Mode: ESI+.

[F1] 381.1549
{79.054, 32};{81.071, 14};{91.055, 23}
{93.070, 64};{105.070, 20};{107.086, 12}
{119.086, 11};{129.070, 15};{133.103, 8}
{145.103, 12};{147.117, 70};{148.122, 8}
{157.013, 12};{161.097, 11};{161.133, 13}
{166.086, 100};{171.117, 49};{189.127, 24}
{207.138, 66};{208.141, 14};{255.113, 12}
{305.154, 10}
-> Best ion formula, uncertain: C19H25O8+. Retention time: 3.3 min.
Annotated peaks: 79.054 C6H7+ | 81.071 C6H9+ | 91.055 C7H7+ | 93.070 C7H9+ | 105.070 C8H9+ | 107.086 C8H11+ | 119.086 C9H11+ | 129.070 C10H9+ | 147.117 C11H15+ | 157.013 C6H5O5+ | 161.097 C11H13O+ | 161.133 C12H17+ | 171.117 C13H15+ | 189.127 C13H17O+ | 207.138 C13H19O2+

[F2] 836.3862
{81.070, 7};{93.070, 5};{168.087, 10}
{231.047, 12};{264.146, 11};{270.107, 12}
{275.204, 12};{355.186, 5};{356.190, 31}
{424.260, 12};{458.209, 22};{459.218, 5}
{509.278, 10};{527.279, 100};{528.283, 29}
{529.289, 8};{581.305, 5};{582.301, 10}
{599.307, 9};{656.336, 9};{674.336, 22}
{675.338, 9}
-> Losses from the precursor: C6H10O5 to 674.336. Small ions: 93.070 C7H9+, 81.070 C6H9+. Formula: undetermined. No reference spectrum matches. Retention time: 3.4 min.

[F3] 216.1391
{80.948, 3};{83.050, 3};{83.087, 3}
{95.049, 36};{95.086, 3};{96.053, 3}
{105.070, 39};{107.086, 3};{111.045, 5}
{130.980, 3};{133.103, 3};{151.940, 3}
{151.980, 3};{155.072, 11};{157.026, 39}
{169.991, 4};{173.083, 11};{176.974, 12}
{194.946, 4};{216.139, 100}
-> Best ion formula, uncertain: C14H18NO+. Retention time: 3.5 min.
Annotated peaks: 83.050 C5H7O+ | 95.049 C6H7O+ | 95.086 C7H11+ | 105.070 C8H9+ | 107.086 C8H11+ | 173.083 C11H11NO+• | 216.139 C14H18NO+ precursor

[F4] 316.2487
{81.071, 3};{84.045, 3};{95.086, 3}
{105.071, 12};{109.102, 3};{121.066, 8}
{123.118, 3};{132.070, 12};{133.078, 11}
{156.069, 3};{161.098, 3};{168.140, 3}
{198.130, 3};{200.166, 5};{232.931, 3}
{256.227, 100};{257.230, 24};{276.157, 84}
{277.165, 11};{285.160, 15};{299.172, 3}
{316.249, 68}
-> Best ion formula, uncertain: C17H34NO4+. This ion alone may not settle the call. Retention time: 3.4 min.

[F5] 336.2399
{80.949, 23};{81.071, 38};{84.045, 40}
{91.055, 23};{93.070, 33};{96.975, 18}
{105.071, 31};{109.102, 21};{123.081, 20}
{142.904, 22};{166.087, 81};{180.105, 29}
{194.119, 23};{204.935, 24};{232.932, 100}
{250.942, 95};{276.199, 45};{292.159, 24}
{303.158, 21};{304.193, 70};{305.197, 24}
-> Small ions: 123.081 C8H11O+, 109.102 C8H13+, 105.071 C8H9+, 93.070 C7H9+, 84.045 C4H6NO+, 81.071 C6H9+. Commonly read as 84.045 (glutamate or glutamine fragment), though other structures fit. Formula: undetermined. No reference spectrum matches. Retention time: 3.3 min.

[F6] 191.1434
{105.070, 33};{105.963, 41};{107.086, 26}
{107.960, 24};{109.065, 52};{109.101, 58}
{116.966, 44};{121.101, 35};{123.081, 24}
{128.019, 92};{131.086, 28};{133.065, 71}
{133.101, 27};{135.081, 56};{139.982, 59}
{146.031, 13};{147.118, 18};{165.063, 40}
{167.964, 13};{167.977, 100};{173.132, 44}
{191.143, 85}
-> Likely formula C13H18O ([M+H]+, ion C13H19O+). Retention time: 3.3 min.

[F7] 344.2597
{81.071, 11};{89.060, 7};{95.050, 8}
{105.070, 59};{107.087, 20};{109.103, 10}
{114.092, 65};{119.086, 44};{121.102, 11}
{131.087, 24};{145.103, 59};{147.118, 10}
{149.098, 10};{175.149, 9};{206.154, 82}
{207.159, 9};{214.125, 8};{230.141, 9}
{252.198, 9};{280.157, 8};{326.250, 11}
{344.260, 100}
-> Best ion formula, uncertain: C22H34NO2+. Retention time: 3.5 min.
Annotated peaks: 81.071 C6H9+ | 95.050 C6H7O+ | 105.070 C8H9+ | 107.087 C8H11+ | 114.092 C6H12NO+ | 119.086 C9H11+ | 206.154 C13H20NO+ | 344.260 C22H34NO2+ precursor

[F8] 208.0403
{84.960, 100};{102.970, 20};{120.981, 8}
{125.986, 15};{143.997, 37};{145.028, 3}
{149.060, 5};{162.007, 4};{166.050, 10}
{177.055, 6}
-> Reads as calcium adduct ion (CaC7H10N3O2+). Retention time: 3.5 min.

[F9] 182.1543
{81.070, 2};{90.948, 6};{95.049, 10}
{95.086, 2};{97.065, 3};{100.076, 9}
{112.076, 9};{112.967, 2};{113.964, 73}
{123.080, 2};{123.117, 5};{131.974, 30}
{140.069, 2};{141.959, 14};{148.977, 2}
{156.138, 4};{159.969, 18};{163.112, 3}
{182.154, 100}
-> Best ion formula, uncertain: C11H20NO+. This ion alone may not settle the call. Some main peaks are unassigned, so the spectrum may be mixed. Retention time: 3.4 min.

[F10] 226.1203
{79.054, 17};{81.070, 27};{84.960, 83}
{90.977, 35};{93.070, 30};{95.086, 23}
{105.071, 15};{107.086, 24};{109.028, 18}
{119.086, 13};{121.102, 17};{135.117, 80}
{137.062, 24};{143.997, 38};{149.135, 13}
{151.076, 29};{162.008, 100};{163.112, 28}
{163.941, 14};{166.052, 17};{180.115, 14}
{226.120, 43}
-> Losses from the precursor: CH2O2 to 180.115. Small ions: 135.117 C10H15+, 121.102 C9H13+, 119.086 C9H11+, 109.028 C6H5O2+, 107.086 C8H11+, 95.086 C7H11+, 93.070 C7H9+, 81.070 C6H9+, 79.054 C6H7+. Formula: undetermined. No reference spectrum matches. Retention time: 3.5 min.

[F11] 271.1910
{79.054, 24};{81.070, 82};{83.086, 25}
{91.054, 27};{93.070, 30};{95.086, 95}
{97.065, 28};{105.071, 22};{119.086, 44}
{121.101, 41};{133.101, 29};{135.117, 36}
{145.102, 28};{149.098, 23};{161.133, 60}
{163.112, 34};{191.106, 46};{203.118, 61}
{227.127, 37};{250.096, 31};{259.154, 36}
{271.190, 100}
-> Ion formula C15H27O4+; adduct and structure open. A better scan would help confirm this. Retention time: 3.5 min.
Annotated peaks: 79.054 C6H7+ | 81.070 C6H9+ | 83.086 C6H11+ | 91.054 C7H7+ | 93.070 C7H9+ | 95.086 C7H11+ | 97.065 C6H9O+ | 105.071 C8H9+ | 119.086 C9H11+ | 121.101 C9H13+ | 133.101 C10H13+ | 135.117 C10H15+ | 145.102 C11H13+ | 161.133 C12H17+ | 191.106 C12H15O2+ | 227.127 C12H19O4+ | 271.190 C15H27O4+ precursor

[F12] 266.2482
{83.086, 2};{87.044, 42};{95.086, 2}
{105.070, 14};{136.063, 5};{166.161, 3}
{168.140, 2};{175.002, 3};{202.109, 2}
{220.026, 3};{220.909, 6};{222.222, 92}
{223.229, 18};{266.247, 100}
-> Formula: undetermined. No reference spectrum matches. Retention time: 3.3 min.

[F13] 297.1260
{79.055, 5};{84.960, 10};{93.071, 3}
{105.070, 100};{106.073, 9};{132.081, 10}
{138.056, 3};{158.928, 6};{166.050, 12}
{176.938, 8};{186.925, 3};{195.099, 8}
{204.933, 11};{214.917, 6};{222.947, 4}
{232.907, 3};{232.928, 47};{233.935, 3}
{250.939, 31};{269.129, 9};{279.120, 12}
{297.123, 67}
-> Likely formula C17H16N2O3 ([M+H]+, ion C17H17N2O3+). Retention time: 3.4 min.
Annotated peaks: 79.055 C6H7+ | 105.070 C8H9+ | 132.081 C9H10N+ | 166.050 C8H8NO3+ | 269.129 C16H17N2O2+ | 297.123 C17H17N2O3+ precursor

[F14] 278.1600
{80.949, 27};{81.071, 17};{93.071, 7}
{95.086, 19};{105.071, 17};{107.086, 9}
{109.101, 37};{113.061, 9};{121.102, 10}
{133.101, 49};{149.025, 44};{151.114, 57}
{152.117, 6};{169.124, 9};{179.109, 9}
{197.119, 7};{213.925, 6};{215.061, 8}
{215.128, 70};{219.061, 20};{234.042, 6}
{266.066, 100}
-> Likely formula C12H20O6 ([M+NH4]+, ion C12H24NO6+). Retention time: 3.3 min.

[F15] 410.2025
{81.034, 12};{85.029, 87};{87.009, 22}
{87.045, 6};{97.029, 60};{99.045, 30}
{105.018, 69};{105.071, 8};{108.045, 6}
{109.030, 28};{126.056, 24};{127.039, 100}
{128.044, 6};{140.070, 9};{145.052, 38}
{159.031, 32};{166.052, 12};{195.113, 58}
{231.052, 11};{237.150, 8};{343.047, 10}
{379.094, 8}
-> Ion formula C17H32NO10+; adduct and structure open. A better scan would help confirm this. Retention time: 3.5 min.
Annotated peaks: 81.034 C5H5O+ | 85.029 C4H5O2+ | 87.009 C3H3O3+ | 87.045 C4H7O2+ | 97.029 C5H5O2+ | 105.018 C3H5O4+ | 127.039 C6H7O3+ | 159.031 C9H5NO2+•

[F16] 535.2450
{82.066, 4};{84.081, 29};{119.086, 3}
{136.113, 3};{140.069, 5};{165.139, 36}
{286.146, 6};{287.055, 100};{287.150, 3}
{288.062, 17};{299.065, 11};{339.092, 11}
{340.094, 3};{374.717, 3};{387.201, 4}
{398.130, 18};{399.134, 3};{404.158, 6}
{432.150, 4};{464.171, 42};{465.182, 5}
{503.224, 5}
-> Small ions: 165.139 C10H17N2+, 84.081 C5H10N+. Commonly read as 84.081 (lysine or pipecolate immonium), though other structures fit. Formula: undetermined. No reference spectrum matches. Retention time: 3.3 min.

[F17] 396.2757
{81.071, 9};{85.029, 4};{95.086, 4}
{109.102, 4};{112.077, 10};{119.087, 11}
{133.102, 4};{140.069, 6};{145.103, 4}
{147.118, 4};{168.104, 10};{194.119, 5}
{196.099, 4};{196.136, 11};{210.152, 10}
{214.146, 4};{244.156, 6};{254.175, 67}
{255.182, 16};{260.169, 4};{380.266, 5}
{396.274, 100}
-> Best ion formula, uncertain: C22H38NO5+. Retention time: 3.5 min.
Annotated peaks: 81.071 C6H9+ | 85.029 C4H5O2+ | 95.086 C7H11+ | 109.102 C8H13+ | 244.156 C12H22NO4+ | 254.175 C14H24NO3+ | 396.274 C22H38NO5+ precursor
Structure candidates for C22H34O5 [M+NH4]+, most likely first: Pleuromutilin, C=CC1(C)CC(OC(=O)CO)C2(C)C(C)CCC3(CCC(=O)C32)C(C)C1O, p=0.10 | something else, p=0.90

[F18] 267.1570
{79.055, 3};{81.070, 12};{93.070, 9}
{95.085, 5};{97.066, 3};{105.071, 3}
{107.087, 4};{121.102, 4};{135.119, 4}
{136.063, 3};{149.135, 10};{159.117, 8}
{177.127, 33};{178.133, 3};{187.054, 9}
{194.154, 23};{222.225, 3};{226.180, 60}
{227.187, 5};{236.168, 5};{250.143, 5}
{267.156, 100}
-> Best ion formula, uncertain: C13H24NaO4+. Retention time: 3.4 min.

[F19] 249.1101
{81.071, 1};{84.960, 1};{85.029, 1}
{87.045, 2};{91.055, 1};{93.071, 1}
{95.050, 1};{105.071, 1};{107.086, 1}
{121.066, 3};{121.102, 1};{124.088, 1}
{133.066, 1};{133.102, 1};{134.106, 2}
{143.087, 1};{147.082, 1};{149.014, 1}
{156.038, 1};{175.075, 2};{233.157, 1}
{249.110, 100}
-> Best ion formula, uncertain: C12H18NaO4+. Retention time: 3.4 min.
Annotated peaks: 81.071 C6H9+ | 85.029 C4H5O2+ | 91.055 C7H7+ | 93.071 C7H9+ | 95.050 C6H7O+ | 105.071 C8H9+ | 107.086 C8H11+ | 121.102 C9H13+ | 133.102 C10H13+ | 175.075 C11H11O2+ | 249.110 C12H18NaO4+ precursor
Structure candidates for C12H18O4 [M+Na]+, most likely first: 2-[2-(2-phenoxyethoxy)ethoxy]ethanol, OCCOCCOCCOc1ccccc1, p=0.38 | something else, p=0.62

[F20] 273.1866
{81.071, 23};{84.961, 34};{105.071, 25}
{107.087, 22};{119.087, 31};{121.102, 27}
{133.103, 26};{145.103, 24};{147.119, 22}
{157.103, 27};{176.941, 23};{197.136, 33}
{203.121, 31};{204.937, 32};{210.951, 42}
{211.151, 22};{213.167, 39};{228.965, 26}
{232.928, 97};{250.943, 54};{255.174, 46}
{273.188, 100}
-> Small ions: 81.071 C6H9+. Formula: undetermined. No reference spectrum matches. Retention time: 3.5 min.

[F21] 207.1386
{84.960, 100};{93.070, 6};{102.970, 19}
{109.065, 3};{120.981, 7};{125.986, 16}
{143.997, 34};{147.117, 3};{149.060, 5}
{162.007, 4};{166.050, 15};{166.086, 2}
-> Best ion formula, uncertain: C13H19O2+. May be an in-source fragment. Some main peaks are unassigned, so the spectrum may be mixed. Retention time: 3.3 min.

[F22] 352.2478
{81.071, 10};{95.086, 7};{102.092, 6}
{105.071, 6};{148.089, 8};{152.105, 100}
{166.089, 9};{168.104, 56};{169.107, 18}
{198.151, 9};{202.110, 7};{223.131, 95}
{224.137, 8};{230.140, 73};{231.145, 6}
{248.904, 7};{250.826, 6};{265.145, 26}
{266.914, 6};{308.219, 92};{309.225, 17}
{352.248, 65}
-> Ion formula C20H34NO4+; adduct and structure open. A better scan would help confirm this. Some main peaks are unassigned, so the spectrum may be mixed. Retention time: 3.5 min.

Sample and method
Sample origin: Zea mays
Acquired on: Q-Exactive
Study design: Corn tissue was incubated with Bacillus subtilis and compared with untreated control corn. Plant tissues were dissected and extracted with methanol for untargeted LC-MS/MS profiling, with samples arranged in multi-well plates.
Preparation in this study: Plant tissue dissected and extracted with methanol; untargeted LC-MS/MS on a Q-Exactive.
Material: corn plant tissue
Treatment: untreated control
Extract: methanol
Dataset: Corn-Bacillus Interaction V
Tags: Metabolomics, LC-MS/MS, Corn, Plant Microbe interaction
